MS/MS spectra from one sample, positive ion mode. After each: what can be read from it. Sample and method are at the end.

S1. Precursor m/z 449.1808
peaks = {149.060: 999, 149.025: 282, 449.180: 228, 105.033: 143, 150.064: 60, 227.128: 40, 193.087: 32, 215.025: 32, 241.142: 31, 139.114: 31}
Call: Best ion formula, uncertain: C21H30NaO9+. This scan alone may not settle the call. Confidence 0.86. Observed at 308 s.
Assigned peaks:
- 449.180 C21H30NaO9+ (precursor)
- 149.060 C9H9O2+
- 149.025 C8H5O3+

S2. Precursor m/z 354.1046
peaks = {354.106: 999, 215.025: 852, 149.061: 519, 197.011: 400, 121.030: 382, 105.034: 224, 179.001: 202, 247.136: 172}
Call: Tentative formulas, best first: C16H21ClN3O2S+ (100% of fragment height). Observed at 309 s.

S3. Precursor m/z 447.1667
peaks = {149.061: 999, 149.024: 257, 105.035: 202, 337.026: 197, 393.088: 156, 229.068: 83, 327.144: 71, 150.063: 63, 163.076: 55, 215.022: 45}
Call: Best ion formula, uncertain: C23H27O9+. Confidence 0.61. Observed at 310 s.
Structure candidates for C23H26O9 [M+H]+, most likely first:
- O=C(OCCOCCOCCOCCOC(=O)c1ccccc1C(=O)O)c1ccccc1 (in silico) (15%)
- none of these (85%)
Assigned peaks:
- 327.144 C16H23O7+
- 229.068 C10H13O6+
- 163.076 C10H11O2+
- 149.061 C9H9O2+
- 149.024 C8H5O3+
- 105.035 C7H5O+

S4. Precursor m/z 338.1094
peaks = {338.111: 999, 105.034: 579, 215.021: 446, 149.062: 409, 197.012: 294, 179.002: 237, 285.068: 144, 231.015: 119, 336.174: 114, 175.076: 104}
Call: Best ion formula, uncertain: C18H18NaO5+. What was isolated is the M+1 isotope of that ion. Observed at 315 s.

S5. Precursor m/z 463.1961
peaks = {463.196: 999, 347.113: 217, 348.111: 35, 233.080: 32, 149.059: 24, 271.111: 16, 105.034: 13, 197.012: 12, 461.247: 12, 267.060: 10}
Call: C22H32NaO9+; most likely C22H32O9 as [M+Na]+. No structure assigned. Confidence 0.88. Observed at 321 s.
Assigned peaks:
- 463.196 C22H32NaO9+ (precursor)
- 347.113 C16H20NaO7+
- 105.034 C7H5O+

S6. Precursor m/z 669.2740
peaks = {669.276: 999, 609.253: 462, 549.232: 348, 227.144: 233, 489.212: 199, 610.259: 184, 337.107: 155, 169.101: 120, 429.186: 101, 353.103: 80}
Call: C30H46NaO15+; most likely C30H46O15 as [M+Na]+. No structure assigned. This scan alone may not settle the call. Confidence 0.71. Observed at 322 s.
Assigned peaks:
- 669.276 C30H46NaO15+ (precursor)
- 609.253 C28H42NaO13+ loss of C2H4O2
- 489.212 C24H34NaO9+
- 429.186 C22H30NaO7+
- 227.144 C16H19O+
- 169.101 C13H13+

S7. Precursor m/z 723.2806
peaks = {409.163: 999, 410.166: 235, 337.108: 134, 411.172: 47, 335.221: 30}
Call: Tentative formulas, best first: C42H43O11+ (96% of fragment height). Observed at 323 s.

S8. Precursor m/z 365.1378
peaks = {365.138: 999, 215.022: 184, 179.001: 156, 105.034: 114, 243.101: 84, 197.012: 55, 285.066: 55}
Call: Best ion formula, uncertain: C20H22NaO5+. This scan alone may not settle the call. Observed at 323 s.

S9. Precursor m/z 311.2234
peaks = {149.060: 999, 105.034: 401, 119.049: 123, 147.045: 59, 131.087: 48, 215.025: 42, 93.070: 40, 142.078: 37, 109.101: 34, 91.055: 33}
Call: The ion is C18H31O4+. This scan alone may not settle the call. Confidence 0.92. Observed at 329 s.
Assigned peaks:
- 149.060 C9H9O2+
- 147.045 C9H7O2+
- 131.087 C10H11+
- 119.049 C8H7O+
- 105.034 C7H5O+
- 93.070 C7H9+

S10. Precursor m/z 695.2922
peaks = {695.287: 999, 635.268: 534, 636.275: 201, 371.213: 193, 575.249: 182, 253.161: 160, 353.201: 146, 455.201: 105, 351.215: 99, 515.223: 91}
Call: Best ion formula, uncertain: C32H48NaO15+. Confidence 0.58. Observed at 331 s.
Assigned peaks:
- 695.287 C32H48NaO15+ (precursor)
- 635.268 C30H44NaO13+ loss of C2H4O2
- 515.223 C26H36NaO9+
- 455.201 C24H32NaO7+
- 253.161 C18H21O+

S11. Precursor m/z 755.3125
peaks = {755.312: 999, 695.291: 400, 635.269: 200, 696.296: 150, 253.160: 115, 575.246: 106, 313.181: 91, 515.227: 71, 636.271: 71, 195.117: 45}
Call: Best ion formula, uncertain: C34H52NaO17+. Confidence 0.67. Observed at 332 s.
Assigned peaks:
- 755.312 C34H52NaO17+ (precursor)
- 695.291 C32H48NaO15+ loss of C2H4O2
- 575.246 C28H40NaO11+
- 253.160 C18H21O+

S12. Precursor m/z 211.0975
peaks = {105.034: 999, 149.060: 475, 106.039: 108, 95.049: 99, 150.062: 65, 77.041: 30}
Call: Likely 2-(2-Hydroxyethoxy)ethyl benzoate, O=C(OCCOCCO)c1ccccc1 (C11H14O4, [M+H]+). Class: Benzene and substituted derivatives. Confidence 0.75. Observed at 332 s.
Structure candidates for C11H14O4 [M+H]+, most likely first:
- 2-(2-Hydroxyethoxy)ethyl benzoate, O=C(OCCOCCO)c1ccccc1 (75%)
- none of these (25%)
Assigned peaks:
- 149.060 C9H9O2+ loss of C2H6O2
- 105.034 C7H5O+ benzoyl
- 95.049 C6H7O+

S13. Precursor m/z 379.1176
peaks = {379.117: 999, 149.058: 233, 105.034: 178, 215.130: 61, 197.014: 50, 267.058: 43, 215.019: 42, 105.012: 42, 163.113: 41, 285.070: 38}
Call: Best ion formula, uncertain: C20H20NaO6+. This scan alone may not settle the call. Confidence 0.72. Observed at 335 s.
Assigned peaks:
- 379.117 C20H20NaO6+ (precursor)
- 163.113 C11H15O+
- 105.034 C7H5O+

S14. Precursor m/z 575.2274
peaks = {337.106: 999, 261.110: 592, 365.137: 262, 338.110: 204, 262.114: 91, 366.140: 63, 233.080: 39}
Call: Best ion formula, uncertain: C31H36NaO9+. Confidence 0.60. Observed at 337 s.

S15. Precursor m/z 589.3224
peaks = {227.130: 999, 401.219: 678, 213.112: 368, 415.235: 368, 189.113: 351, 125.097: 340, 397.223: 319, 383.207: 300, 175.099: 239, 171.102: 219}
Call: Best ion formula, uncertain: C29H49O12+. Observed at 339 s.
Assigned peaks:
- 415.235 C21H35O8+
- 401.219 C20H33O8+
- 397.223 C21H33O7+
- 383.207 C20H31O7+
- 227.130 C12H19O4+
- 213.112 C11H17O4+
- 189.113 C9H17O4+
- 175.099 C8H15O4+
- 171.102 C9H15O3+
- 125.097 C8H13O+

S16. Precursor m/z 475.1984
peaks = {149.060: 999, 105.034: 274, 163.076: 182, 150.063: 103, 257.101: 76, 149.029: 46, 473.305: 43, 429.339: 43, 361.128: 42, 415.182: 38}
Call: C25H31O9+; most likely C25H30O9 as [M+H]+. No structure assigned. Class: Benzene and substituted derivatives. This ion alone may not settle the call. Confidence 0.86. Observed at 342 s.
Assigned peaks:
- 361.128 C19H21O7+
- 257.101 C12H17O6+
- 163.076 C10H11O2+
- 149.060 C9H9O2+
- 105.034 C7H5O+

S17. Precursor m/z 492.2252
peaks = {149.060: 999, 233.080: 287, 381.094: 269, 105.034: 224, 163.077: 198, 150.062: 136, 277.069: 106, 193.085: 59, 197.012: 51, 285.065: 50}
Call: C25H34NO9+; most likely C25H30O9 as [M+NH4]+. No structure assigned. Class: Benzene and substituted derivatives. This ion alone may not settle the call. Confidence 0.84. Observed at 342 s.
Assigned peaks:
- 277.069 C14H13O6+
- 233.080 C13H13O4+
- 193.085 C11H13O3+
- 163.077 C10H11O2+
- 149.060 C9H9O2+
- 105.034 C7H5O+

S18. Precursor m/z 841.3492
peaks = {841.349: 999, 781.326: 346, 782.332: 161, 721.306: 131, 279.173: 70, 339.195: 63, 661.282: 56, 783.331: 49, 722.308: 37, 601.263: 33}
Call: Losses from the precursor: C2H4O2 to 781.326, C6H12O6 to 661.282. Observed at 342 s.

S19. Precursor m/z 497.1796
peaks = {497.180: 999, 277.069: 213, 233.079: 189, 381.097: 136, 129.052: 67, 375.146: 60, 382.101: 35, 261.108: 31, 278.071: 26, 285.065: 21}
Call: C25H30NaO9+; most likely C25H30O9 as [M+Na]+. No structure assigned. Class: Benzene and substituted derivatives. Confidence 0.89. Observed at 343 s.
Assigned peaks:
- 497.180 C25H30NaO9+ (precursor)
- 381.097 C19H18NaO7+
- 261.108 C13H18NaO4+
- 129.052 C4H10NaO3+

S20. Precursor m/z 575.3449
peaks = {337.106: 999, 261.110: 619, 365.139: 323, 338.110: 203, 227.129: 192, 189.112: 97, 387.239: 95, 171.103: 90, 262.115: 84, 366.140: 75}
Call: Best ion formula, uncertain: C29H51O11+. This scan alone may not settle the call. Much of the strong signal is not assigned to this ion. Observed at 345 s.

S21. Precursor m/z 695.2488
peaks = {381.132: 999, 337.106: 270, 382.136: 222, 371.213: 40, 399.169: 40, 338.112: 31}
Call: Tentative formulas, best first: C28H43N2O18+ (97% of fragment height). Observed at 350 s.

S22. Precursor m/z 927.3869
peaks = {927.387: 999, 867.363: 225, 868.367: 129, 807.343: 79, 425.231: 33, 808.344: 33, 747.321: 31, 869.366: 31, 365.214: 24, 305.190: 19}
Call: Losses from the precursor: C2H4O2 to 867.363, C6H12O6 to 747.321. Observed at 353 s.

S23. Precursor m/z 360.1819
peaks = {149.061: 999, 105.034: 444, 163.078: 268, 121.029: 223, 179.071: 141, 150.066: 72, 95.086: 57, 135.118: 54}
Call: Best ion formula, uncertain: C20H26NO5+. Confidence 0.53. Observed at 361 s.
Assigned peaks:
- 179.071 C10H11O3+
- 149.061 C9H9O2+
- 135.118 C10H15+
- 121.029 C7H5O2+
- 105.034 C7H5O+
- 95.086 C7H11+

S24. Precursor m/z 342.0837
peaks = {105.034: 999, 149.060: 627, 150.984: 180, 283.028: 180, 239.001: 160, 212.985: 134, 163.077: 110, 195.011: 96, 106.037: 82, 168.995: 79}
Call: Tentative formulas, best first: C13H17N3O6P+ (97% of fragment height). Observed at 362 s.

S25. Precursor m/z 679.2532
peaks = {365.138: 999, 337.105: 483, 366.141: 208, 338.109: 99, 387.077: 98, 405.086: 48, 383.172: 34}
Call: C38H40NaO10+; most likely C19H20O5 as [2M+Na]+. No structure assigned. This ion alone may not settle the call. Confidence 0.76. Observed at 371 s.
Assigned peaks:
- 405.086 C19H17O10+

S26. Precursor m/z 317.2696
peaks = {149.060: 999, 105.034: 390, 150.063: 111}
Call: C18H37O4+; most likely C18H36O4 as [M+H]+. No structure assigned. Observed at 374 s.

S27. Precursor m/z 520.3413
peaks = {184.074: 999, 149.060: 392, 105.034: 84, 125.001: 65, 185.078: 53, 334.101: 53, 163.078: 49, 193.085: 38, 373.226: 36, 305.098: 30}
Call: C26H51NO7P+; most likely C26H50NO7P as [M+H]+. No structure assigned. Class: Glycerophospholipids. Confidence 0.83. Observed at 375 s.
Assigned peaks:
- 149.060 C9H9O2+
- 125.001 C2H6O4P+
- 105.034 C7H5O+

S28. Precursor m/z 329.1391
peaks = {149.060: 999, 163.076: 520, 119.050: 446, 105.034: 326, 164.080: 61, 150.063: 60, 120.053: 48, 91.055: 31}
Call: Tentatively 2-(2-benzoyloxyethoxy)ethyl 4-methylbenzoate, Cc1ccc(C(=O)OCCOCCOC(=O)c2ccccc2)cc1 (C19H20O5, [M+H]+). Class: Benzene and substituted derivatives. Confidence 0.62. Observed at 383 s.
Structure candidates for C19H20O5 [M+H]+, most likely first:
- 2-(2-benzoyloxyethoxy)ethyl 4-methylbenzoate, Cc1ccc(C(=O)OCCOCCOC(=O)c2ccccc2)cc1 (62%)
- none of these (38%)
Assigned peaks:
- 163.076 C10H11O2+
- 149.060 C9H9O2+
- 119.050 C8H7O+
- 105.034 C7H5O+

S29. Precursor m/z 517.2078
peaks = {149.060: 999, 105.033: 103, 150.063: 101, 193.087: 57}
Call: Best ion formula, uncertain: C27H33O10+. This ion alone may not settle the call. Confidence 0.86. Observed at 387 s.
Assigned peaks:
- 193.087 C11H13O3+
- 149.060 C9H9O2+
- 105.033 C7H5O+

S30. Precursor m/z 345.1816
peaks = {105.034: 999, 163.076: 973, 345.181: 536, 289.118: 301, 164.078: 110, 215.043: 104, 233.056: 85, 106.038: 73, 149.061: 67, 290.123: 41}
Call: C15H31NaO5P+; most likely C15H31O5P as [M+Na]+. No structure assigned. Class: Organic phosphonic acids and derivatives. This scan alone may not settle the call. Confidence 0.73. Observed at 389 s.
Structure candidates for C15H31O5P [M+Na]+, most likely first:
- butyl 3-dibutoxyphosphorylpropanoate, CCCCOC(=O)CCP(=O)(OCCCC)OCCCC (33%)
- butyl 2-dibutoxyphosphorylpropanoate, CCCCOC(=O)C(C)P(=O)(OCCCC)OCCCC (5%)
- none of these (62%)
Assigned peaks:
- 345.181 C15H31NaO5P+ (precursor)
- 289.118 C11H23NaO5P+ loss of C4H8
- 233.056 C7H15NaO5P+
- 215.043 C7H13NaO4P+
- 163.076 C10H11O2+
- 149.061 C9H9O2+
- 105.034 C7H5O+

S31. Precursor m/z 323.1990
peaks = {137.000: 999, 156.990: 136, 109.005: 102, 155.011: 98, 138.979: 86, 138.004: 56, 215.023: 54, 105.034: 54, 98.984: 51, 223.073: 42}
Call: Tentatively butyl 3-dibutoxyphosphorylpropanoate, CCCCOC(=O)CCP(=O)(OCCCC)OCCCC (C15H31O5P, [M+H]+). Class: Organic phosphonic acids and derivatives. Confidence 0.68. Observed at 390 s.
Structure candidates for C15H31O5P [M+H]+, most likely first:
- butyl 3-dibutoxyphosphorylpropanoate, CCCCOC(=O)CCP(=O)(OCCCC)OCCCC (68%)
- none of these (32%)
Assigned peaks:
- 223.073 C8H16O5P+
- 138.979 C2H4O5P+
- 137.000 C3H6O4P+
- 109.005 C2H6O3P+
- 105.034 C7H5O+
- 98.984 H4O4P+

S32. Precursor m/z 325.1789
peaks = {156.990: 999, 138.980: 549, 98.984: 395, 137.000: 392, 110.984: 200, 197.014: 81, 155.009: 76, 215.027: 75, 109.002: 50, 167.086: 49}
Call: C14H30O6P+; most likely C14H29O6P as [M+H]+. No structure assigned. Confidence 0.76. Observed at 392 s.
Structure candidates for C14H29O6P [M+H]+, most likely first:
- CCCCOC(=O)COP(=O)(OCCCC)OCCCC (in silico) (10%)
- none of these (90%)
Assigned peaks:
- 167.086 C13H11+
- 156.990 C2H6O6P+
- 155.009 C3H8O5P+
- 138.980 C2H4O5P+
- 137.000 C3H6O4P+
- 110.984 CH4O4P+
- 98.984 H4O4P+

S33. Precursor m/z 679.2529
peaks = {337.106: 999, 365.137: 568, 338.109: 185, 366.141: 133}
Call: Best ion formula, uncertain: C38H40NaO10+. This ion alone may not settle the call. Confidence 0.62. Observed at 396 s.

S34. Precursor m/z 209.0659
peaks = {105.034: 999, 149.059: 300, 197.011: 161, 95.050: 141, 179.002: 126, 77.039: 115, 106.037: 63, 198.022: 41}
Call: The ion at 105.034 would be the monomer if this is a proton-bound dimer. Tentative formulas, best first: C7H13O7+ (49% of fragment height); C8H9N4O3+ (72% of fragment height). Observed at 397 s.

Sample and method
Source: Homo sapiens
Acquired on: maXis
Preparation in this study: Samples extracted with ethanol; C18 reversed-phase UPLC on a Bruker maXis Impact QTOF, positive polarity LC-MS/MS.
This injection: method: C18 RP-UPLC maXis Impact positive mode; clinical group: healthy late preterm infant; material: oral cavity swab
